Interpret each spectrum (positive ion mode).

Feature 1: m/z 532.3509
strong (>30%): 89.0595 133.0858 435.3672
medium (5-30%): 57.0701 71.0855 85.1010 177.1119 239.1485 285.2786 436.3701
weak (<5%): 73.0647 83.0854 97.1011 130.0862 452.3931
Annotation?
Tentatively CCCCCCCCCCCCCCOCCOCCOCCOCCOCCOS(=O)(=O)O or a related isomer (C24H50O9S, [M+NH4]+). Confidence 0.69. tR 7.6 min.
Candidates for C24H50O9S [M+NH4]+, with the chance of each: CCCCCCCCCCCCCCOCCOCCOCCOCCOCCOS(=O)(=O)O: 69% | none of these: 31%

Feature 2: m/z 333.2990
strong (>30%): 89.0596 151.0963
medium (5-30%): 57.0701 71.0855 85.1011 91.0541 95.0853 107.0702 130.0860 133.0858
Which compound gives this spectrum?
Tentatively 2-[2-(2-tridecoxyethoxy)ethoxy]ethanol, CCCCCCCCCCCCCOCCOCCOCCO or a related isomer (C19H40O4, [M+H]+). Likely class: Organooxygen compounds. Confidence 0.62. tR 7.6 min.
Candidates for C19H40O4 [M+H]+, with the chance of each: 2-[2-(2-tridecoxyethoxy)ethoxy]ethanol, CCCCCCCCCCCCCOCCOCCOCCO: 62% | 2-[2-[2-(11-methyldodecoxy)ethoxy]ethoxy]ethanol, CC(C)CCCCCCCCCCOCCOCCOCCO: 4% | none of these: 34%

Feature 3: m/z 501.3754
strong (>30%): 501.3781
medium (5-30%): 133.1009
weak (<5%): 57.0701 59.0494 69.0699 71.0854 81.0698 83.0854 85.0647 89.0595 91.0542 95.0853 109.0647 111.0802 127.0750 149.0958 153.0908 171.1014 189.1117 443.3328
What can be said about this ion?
Tentatively 3,6,9,12,15,18-Hexaoxadotriacontan-1-ol, CCCCCCCCCCCCCCOCCOCCOCCOCCOCCOCCO or a related isomer (C26H54O7, [M+Na]+). Another ion of the same compound would help confirm this. Confidence 0.61. tR 7.6 min.

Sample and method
Instrument: Q Exactive
Method: C18 positive ESI Q Exactive Plus
Run type: pooled QC
Project: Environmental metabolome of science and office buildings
